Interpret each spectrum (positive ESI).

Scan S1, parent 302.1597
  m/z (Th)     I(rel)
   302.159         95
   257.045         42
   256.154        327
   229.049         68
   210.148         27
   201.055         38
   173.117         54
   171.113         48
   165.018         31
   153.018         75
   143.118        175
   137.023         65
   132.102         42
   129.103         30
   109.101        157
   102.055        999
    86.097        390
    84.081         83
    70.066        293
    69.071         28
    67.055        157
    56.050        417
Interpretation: Ion C14H24NO6+, likely [M+H]+ of C14H23NO6; structure open. (p = 0.72). Collision energy 27.5.
Peak formulas, by exact mass: 56.050: C3H6N+; 67.055: C5H7+; 70.066: C4H8N+; 84.081: C5H10N+; 86.097: C5H12N+; 102.055: C4H8NO2+; 109.101: C8H13+; 132.102: C6H14NO2+; 137.023: C7H5O3+; 153.018: C7H5O4+; 173.117: C9H17O3+; 256.154: C13H22NO4+ (CH2O2 lost); 302.159: C14H24NO6+ precursor

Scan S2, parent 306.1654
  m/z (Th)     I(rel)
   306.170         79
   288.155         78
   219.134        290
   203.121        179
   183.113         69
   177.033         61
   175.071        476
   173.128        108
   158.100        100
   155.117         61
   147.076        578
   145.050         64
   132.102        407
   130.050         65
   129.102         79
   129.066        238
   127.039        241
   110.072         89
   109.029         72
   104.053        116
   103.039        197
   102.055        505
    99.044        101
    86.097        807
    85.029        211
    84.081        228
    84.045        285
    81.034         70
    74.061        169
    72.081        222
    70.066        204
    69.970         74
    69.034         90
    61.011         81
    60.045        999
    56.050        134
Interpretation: Tentatively Ser-Ser-Ile, CCC(C)C(NC(=O)C(CO)NC(=O)C(N)CO)C(=O)O or a related isomer (C12H23N3O6, [M+H]+). Likely class: Polypeptides. (p = 0.52). Collision energy 27.5.
Peak formulas, by exact mass: 56.050: C3H6N+; 60.045: C2H6NO+; 69.034: C4H5O+; 70.066: C4H8N+; 72.081: C4H10N+; 74.061: C3H8NO+; 81.034: C5H5O+; 84.045: C4H6NO+; 84.081: C5H10N+; 85.029: C4H5O2+; 86.097: C5H12N+; 99.044: C5H7O2+; 102.055: C4H8NO2+; 103.039: C4H7O3+; 109.029: C6H5O2+; 110.072: C5H8N3+; 127.039: C6H7O3+; 129.066: C5H9N2O2+; 129.102: C6H13N2O+; 130.050: C5H8NO3+; 132.102: C6H14NO2+; 145.050: C6H9O4+; 147.076: C5H11N2O3+; 155.117: C8H15N2O+; 173.128: C8H17N2O2+; 175.071: C6H11N2O4+; 183.113: C9H15N2O2+; 219.134: C9H19N2O4+ (C3H5NO2 lost); 288.155: C12H22N3O5+ (H2O lost); 306.170: C12H24N3O6+ precursor
Candidates for C12H23N3O6 [M+H]+, with the chance of each: Ser-Ser-Leu, CC(C)CC(NC(=O)C(CO)NC(=O)C(N)CO)C(=O)O: 0.30; Ser-Ser-Ile, CCC(C)C(NC(=O)C(CO)NC(=O)C(N)CO)C(=O)O: 0.17; not listed: 0.53

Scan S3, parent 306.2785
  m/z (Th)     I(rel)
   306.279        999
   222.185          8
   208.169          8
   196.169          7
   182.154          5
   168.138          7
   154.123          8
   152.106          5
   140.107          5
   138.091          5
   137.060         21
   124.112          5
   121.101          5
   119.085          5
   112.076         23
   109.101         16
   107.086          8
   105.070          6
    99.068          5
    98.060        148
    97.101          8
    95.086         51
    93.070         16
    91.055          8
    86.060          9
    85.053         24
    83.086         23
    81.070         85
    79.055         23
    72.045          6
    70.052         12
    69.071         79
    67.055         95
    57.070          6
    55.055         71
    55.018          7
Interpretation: Ion C20H36NO+, likely [M+H]+ of C20H35NO; structure open. (p = 0.73). Collision energy 27.5.
Peak formulas, by exact mass: 55.018: C3H3O+; 55.055: C4H7+; 57.070: C4H9+; 67.055: C5H7+; 69.071: C5H9+; 72.045: C3H6NO+; 79.055: C6H7+; 81.070: C6H9+; 83.086: C6H11+; 86.060: C4H8NO+; 91.055: C7H7+; 93.070: C7H9+; 95.086: C7H11+; 97.101: C7H13+; 98.060: C5H8NO+; 105.070: C8H9+; 107.086: C8H11+; 109.101: C8H13+; 112.076: C6H10NO+; 154.123: C9H16NO+; 168.138: C10H18NO+; 196.169: C12H22NO+; 208.169: C13H22NO+ (C7H14 lost); 222.185: C14H24NO+ (C6H12 lost); 306.279: C20H36NO+ precursor
Candidates for C20H35NO [M+H]+, with the chance of each: 2-[(8Z,11Z)-heptadeca-8,11-dienyl]-4,5-dihydro-1,3-oxazole, CCCCCC=CCC=CCCCCCCCC1=NCCO1: 0.49; not listed: 0.51

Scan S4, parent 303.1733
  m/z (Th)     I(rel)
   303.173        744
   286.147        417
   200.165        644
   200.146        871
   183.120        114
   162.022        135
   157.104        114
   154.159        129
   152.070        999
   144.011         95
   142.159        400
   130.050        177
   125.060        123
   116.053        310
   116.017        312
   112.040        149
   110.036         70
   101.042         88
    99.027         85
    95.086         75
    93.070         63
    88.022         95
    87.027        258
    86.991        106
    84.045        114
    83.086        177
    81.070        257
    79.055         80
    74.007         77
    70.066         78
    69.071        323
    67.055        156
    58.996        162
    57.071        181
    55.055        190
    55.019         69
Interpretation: Tentatively 2-[(2-octyl-1,3-thiazolidine-4-carbonyl)amino]acetic acid, CCCCCCCCC1NC(C(=O)NCC(=O)O)CS1 or a related isomer (C14H26N2O3S, [M+H]+). Likely class: Carboxylic acids and derivatives. (p = 0.70). Collision energy 27.5.
Peak formulas, by exact mass: 55.019: C3H3O+; 55.055: C4H7+; 57.071: C4H9+; 58.996: C2H3S+; 67.055: C5H7+; 69.071: C5H9+; 70.066: C4H8N+; 74.007: C2H4NS+; 79.055: C6H7+; 81.070: C6H9+; 83.086: C6H11+; 84.045: C4H6NO+; 86.991: C3H3OS+; 87.027: C4H7S+; 88.022: C3H6NS+; 93.070: C7H9+; 95.086: C7H11+; 99.027: C5H7S+; 101.042: C5H9S+; 112.040: C5H6NO2+; 116.017: C4H6NOS+; 116.053: C5H10NS+; 125.060: C7H9O2+; 130.050: C5H8NO3+; 142.159: C9H20N+; 144.011: C5H6NO2S+; 152.070: C8H10NO2+; 154.159: C10H20N+; 157.104: C9H17S+; 162.022: C5H8NO3S+; 183.120: C11H19S+; 200.146: C11H22NS+; 200.165: C11H22NO2+; 286.147: C14H24NO3S+ (NH3 lost); 303.173: C14H27N2O3S+ precursor
Candidates for C14H26N2O3S [M+H]+, with the chance of each: 2-[(2-octyl-1,3-thiazolidine-4-carbonyl)amino]acetic acid, CCCCCCCCC1NC(C(=O)NCC(=O)O)CS1: 0.70; not listed: 0.30

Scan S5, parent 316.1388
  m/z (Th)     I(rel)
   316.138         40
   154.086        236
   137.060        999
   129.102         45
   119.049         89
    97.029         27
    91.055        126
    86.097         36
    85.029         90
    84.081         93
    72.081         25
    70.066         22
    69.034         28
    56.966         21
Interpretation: Tentatively NCCc1ccc(O)c(OC2OC(CO)C(O)C(O)C2O)c1 or a related isomer (C14H21NO7, [M+H]+). (p = 0.51). Collision energy 27.5.
Peak formulas, by exact mass: 84.081: C5H10N+; 85.029: C4H5O2+; 91.055: C7H7+; 119.049: C8H7O+; 137.060: C8H9O2+; 154.086: C8H12NO2+; 316.138: C14H22NO7+ precursor
Candidates for C14H21NO7 [M+H]+, with the chance of each: NCCc1ccc(O)c(OC2OC(CO)C(O)C(O)C2O)c1: 0.34; not listed: 0.66

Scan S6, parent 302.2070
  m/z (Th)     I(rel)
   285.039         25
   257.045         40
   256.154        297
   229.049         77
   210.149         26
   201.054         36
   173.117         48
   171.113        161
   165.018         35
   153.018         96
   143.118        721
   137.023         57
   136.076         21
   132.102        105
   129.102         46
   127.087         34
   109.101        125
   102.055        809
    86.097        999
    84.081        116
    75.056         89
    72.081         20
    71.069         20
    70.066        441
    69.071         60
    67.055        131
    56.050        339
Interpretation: Ion C14H28N3O4+, likely [M+H]+ of C14H27N3O4; structure open. Likely class: Carboxylic acids and derivatives. (p = 0.77). Collision energy 27.5.
Peak formulas, by exact mass: 56.050: C3H6N+; 67.055: C5H7+; 69.071: C5H9+; 70.066: C4H8N+; 75.056: C2H7N2O+; 84.081: C5H10N+; 86.097: C5H12N+; 102.055: C4H8NO2+; 109.101: C8H13+; 129.102: C6H13N2O+; 132.102: C6H14NO2+; 137.023: C7H5O3+; 143.118: C7H15N2O+; 153.018: C7H5O4+; 171.113: C8H15N2O2+; 256.154: C13H22NO4+ (CH6N2 lost)
Candidates for C14H27N3O4 [M+H]+, with the chance of each: Gly-Ile-Ile, CCC(C)C(NC(=O)C(NC(=O)CN)C(C)CC)C(=O)O: 0.22; Gly-Ile-Leu, CCC(C)C(NC(=O)CN)C(=O)NC(CC(C)C)C(=O)O: 0.12; Gly-Leu-Ile, CCC(C)C(NC(=O)C(CC(C)C)NC(=O)CN)C(=O)O: 0.07; CC(C)CC(N)C(=O)NCC(=O)NC(CC(C)C)C(=O)O: 0.04; Ile-Gly-Ile, CCC(C)C(N)C(=O)NCC(=O)NC(C(=O)O)C(C)CC: 0.04; not listed: 0.51

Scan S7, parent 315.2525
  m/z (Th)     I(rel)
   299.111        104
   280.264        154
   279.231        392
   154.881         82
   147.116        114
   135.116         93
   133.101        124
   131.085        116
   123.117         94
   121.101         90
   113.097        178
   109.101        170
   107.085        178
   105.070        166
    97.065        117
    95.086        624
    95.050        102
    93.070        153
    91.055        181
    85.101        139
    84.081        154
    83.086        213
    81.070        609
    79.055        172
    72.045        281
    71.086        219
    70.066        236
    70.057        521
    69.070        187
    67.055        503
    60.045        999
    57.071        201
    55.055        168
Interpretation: By mass alone: 123.117 C9H15+, 113.097 C7H13O+, 109.101 C8H13+, 107.085 C8H11+, 105.070 C8H9+, 97.065 C6H9O+, 95.086 C7H11+, 95.050 C6H7O+, 93.070 C7H9+, 91.055 C7H7+, 85.101 C6H13+, 84.081 C5H10N+, 83.086 C6H11+, 81.070 C6H9+, 79.055 C6H7+, 72.045 C3H6NO+, 71.086 C5H11+, 70.066 C4H8N+, 69.070 C5H9+. Commonly read as 91.055 (benzyl or tropylium), 84.081 (lysine or pipecolate immonium), 70.066 (proline immonium), though other structures fit. No confident formula. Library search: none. Collision energy 27.5.

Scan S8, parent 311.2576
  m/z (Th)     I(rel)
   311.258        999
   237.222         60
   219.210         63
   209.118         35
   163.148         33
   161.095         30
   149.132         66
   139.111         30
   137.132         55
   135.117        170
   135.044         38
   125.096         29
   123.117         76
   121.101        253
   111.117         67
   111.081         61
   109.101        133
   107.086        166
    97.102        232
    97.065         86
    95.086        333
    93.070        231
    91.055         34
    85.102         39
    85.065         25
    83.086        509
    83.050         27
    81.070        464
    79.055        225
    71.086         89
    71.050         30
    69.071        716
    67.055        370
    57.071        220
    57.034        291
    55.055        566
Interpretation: Tentatively the lipid MG 16:1 (C19H36O4, [M+H-H2O]+). (p = 0.53). Collision energy 27.5.
Peak formulas, by exact mass: 55.055: C4H7+; 57.034: C3H5O+; 57.071: C4H9+; 67.055: C5H7+; 69.071: C5H9+; 71.050: C4H7O+; 71.086: C5H11+; 79.055: C6H7+; 81.070: C6H9+; 83.086: C6H11+; 85.102: C6H13+; 91.055: C7H7+; 93.070: C7H9+; 95.086: C7H11+; 97.065: C6H9O+; 97.102: C7H13+; 107.086: C8H11+; 109.101: C8H13+; 111.081: C7H11O+; 111.117: C8H15+; 121.101: C9H13+; 123.117: C9H15+; 125.096: C8H13O+; 135.117: C10H15+; 137.132: C10H17+; 139.111: C9H15O+; 149.132: C11H17+; 161.095: C11H13O+; 163.148: C12H19+; 219.210: C16H27+ (C3H8O3 lost); 237.222: C16H29O+ (C3H6O2 lost); 311.258: C19H35O3+ precursor

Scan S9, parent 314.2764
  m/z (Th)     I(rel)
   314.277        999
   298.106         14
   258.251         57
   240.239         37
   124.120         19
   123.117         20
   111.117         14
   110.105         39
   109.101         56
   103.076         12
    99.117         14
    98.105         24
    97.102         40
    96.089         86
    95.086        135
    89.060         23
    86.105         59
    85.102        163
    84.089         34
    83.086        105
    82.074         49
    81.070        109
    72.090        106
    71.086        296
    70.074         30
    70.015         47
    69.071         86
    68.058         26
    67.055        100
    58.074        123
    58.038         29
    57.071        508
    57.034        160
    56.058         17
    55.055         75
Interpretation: By mass alone: 109.101 C8H13+, 97.102 C7H13+, 95.086 C7H11+, 85.102 C6H13+, 83.086 C6H11+, 81.070 C6H9+. No confident formula. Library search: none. Collision energy 27.5.

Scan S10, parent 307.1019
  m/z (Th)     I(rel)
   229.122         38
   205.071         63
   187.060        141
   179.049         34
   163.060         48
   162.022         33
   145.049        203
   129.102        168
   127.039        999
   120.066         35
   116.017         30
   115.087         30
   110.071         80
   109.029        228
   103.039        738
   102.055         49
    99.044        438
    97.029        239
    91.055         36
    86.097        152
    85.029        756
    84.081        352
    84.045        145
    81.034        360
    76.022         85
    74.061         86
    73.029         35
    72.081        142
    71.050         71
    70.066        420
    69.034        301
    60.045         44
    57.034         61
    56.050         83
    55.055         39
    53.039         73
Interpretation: Losses from the precursor: C6H10O5 to 145.049, C6H12O6 to 127.039. By mass alone: 129.102 C6H13N2O+, 127.039 C6H7O3+, 110.071 C5H8N3+, 109.029 C6H5O2+, 103.039 C4H7O3+, 99.044 C5H7O2+, 97.029 C5H5O2+, 86.097 C5H12N+, 85.029 C4H5O2+, 84.081 C5H10N+, 84.045 C4H6NO+, 81.034 C5H5O+, 74.061 C3H8NO+, 71.050 C4H7O+, 70.066 C4H8N+. Commonly read as 86.097 (leucine or isoleucine immonium), 84.081 (lysine or pipecolate immonium), 70.066 (proline immonium), though other structures fit. No confident formula. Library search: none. Collision energy 27.5.

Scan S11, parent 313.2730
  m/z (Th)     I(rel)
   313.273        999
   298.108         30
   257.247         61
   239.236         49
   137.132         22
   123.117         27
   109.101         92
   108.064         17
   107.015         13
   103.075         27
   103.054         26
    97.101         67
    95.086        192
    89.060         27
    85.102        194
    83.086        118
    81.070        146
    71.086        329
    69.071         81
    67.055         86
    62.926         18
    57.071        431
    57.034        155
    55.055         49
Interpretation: Likely the lipid MG 16:0 (C19H38O4, [M+H-H2O]+). (p = 0.84). Collision energy 27.5.
Peak formulas, by exact mass: 55.055: C4H7+; 57.034: C3H5O+; 57.071: C4H9+; 67.055: C5H7+; 69.071: C5H9+; 71.086: C5H11+; 81.070: C6H9+; 83.086: C6H11+; 85.102: C6H13+; 95.086: C7H11+; 97.101: C7H13+; 103.054: C8H7+; 103.075: C5H11O2+; 109.101: C8H13+; 123.117: C9H15+; 137.132: C10H17+; 257.247: C16H33O2+ (C3H4O lost); 313.273: C19H37O3+ precursor

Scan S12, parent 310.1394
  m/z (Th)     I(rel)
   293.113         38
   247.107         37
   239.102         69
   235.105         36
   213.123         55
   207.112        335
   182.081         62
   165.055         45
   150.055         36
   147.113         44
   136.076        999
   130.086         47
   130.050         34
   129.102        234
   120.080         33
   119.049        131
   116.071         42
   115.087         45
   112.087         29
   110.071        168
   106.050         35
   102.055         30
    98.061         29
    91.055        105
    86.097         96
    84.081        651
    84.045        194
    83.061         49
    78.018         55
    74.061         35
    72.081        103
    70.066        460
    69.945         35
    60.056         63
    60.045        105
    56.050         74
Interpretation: Tentatively Gln-Tyr, NC(=O)CCC(N)C(=O)NC(Cc1ccc(O)cc1)C(=O)O or a related isomer (C14H19N3O5, [M+H]+). Likely class: Carboxylic acids and derivatives. (p = 0.52). Collision energy 27.5.
Peak formulas, by exact mass: 56.050: C3H6N+; 60.045: C2H6NO+; 70.066: C4H8N+; 72.081: C4H10N+; 78.018: CH4NO3+; 83.061: C4H7N2+; 84.045: C4H6NO+; 84.081: C5H10N+; 86.097: C5H12N+; 91.055: C7H7+; 110.071: C5H8N3+; 115.087: C5H11N2O+; 116.071: C5H10NO2+; 119.049: C8H7O+; 129.102: C6H13N2O+; 130.086: C6H12NO2+; 136.076: C8H10NO+; 147.113: C6H15N2O2+; 165.055: C9H9O3+; 182.081: C9H12NO3+; 207.112: C11H15N2O2+; 213.123: C10H17N2O3+ (C4H3NO2 lost)
Candidates for C14H19N3O5 [M+H]+, with the chance of each: Gln-Tyr, NC(=O)CCC(N)C(=O)NC(Cc1ccc(O)cc1)C(=O)O: 0.41; not listed: 0.59

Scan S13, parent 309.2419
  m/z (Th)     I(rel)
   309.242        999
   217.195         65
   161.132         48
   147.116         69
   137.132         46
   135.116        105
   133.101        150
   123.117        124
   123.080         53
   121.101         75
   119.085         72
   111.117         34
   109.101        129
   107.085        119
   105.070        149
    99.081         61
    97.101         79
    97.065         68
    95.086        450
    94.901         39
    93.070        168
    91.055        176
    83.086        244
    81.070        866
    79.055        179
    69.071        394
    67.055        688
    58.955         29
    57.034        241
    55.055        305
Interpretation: Tentatively the lipid MG 16:2 (C19H34O4, [M+H-H2O]+). (p = 0.58). Collision energy 27.5.
Peak formulas, by exact mass: 55.055: C4H7+; 57.034: C3H5O+; 67.055: C5H7+; 69.071: C5H9+; 79.055: C6H7+; 81.070: C6H9+; 83.086: C6H11+; 91.055: C7H7+; 93.070: C7H9+; 95.086: C7H11+; 97.065: C6H9O+; 97.101: C7H13+; 99.081: C6H11O+; 105.070: C8H9+; 107.085: C8H11+; 109.101: C8H13+; 119.085: C9H11+; 121.101: C9H13+; 123.080: C8H11O+; 123.117: C9H15+; 133.101: C10H13+; 135.116: C10H15+; 137.132: C10H17+; 147.116: C11H15+; 217.195: C16H25+ (C3H8O3 lost); 309.242: C19H33O3+ precursor

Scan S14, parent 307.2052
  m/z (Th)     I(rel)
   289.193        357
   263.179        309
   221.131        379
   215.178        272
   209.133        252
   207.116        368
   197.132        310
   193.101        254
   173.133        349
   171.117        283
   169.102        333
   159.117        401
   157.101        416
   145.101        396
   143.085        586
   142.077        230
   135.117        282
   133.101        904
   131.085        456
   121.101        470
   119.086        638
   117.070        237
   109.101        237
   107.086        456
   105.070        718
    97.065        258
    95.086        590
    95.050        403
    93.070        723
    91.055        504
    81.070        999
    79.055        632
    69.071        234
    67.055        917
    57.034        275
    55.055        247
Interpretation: By mass alone: 173.133 C13H17+, 171.117 C13H15+, 169.102 C13H13+, 159.117 C12H15+, 157.101 C12H13+, 145.101 C11H13+, 143.085 C11H11+, 135.117 C10H15+, 133.101 C10H13+, 131.085 C10H11+, 121.101 C9H13+, 119.086 C9H11+, 117.070 C9H9+, 109.101 C8H13+, 107.086 C8H11+, 105.070 C8H9+, 97.065 C6H9O+, 95.086 C7H11+, 95.050 C6H7O+, 93.070 C7H9+, 91.055 C7H7+, 81.070 C6H9+, 79.055 C6H7+. Commonly read as 91.055 (benzyl or tropylium), though other structures fit. No confident formula. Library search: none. Collision energy 27.5.

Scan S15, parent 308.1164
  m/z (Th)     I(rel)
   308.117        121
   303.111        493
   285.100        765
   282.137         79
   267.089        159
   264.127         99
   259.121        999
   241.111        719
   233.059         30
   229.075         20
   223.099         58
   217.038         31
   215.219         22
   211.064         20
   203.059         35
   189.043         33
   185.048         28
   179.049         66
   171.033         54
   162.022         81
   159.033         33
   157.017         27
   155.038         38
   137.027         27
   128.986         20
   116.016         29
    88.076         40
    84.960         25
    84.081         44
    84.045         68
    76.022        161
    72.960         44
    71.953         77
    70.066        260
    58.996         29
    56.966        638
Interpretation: Probably not a sample metabolite as such: calcium adduct ion, CaC14H22NO4+. (p = 0.76). Collision energy 27.5.

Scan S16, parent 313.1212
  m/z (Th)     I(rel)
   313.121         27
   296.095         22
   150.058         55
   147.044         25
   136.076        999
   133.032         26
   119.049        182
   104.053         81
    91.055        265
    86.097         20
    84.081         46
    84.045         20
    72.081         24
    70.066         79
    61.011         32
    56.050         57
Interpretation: Likely Tyr-Met, CSCCC(NC(=O)C(N)Cc1ccc(O)cc1)C(=O)O or a close isomer (C14H20N2O4S, [M+H]+). Likely class: Carboxylic acids and derivatives. (p = 0.70). Collision energy 27.5.
Peak formulas, by exact mass: 56.050: C3H6N+; 70.066: C4H8N+; 84.081: C5H10N+; 91.055: C7H7+; 104.053: C4H10NS+; 119.049: C8H7O+; 136.076: C8H10NO+; 150.058: C5H12NO2S+; 313.121: C14H21N2O4S+ precursor
Candidates for C14H20N2O4S [M+H]+, with the chance of each: Tyr-Met, CSCCC(NC(=O)C(N)Cc1ccc(O)cc1)C(=O)O: 0.70; Methionyl-tyrosine, CSCCC(N)C(=O)NC(Cc1ccc(O)cc1)C(=O)O: 0.04; not listed: 0.26

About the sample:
Study organism: Polygonatum cyrtonema
Mass spectrometer: Q Exactive
Project: Reference metabolome of Polygonatum cyrtonema, several tissues, redundant spectra removed
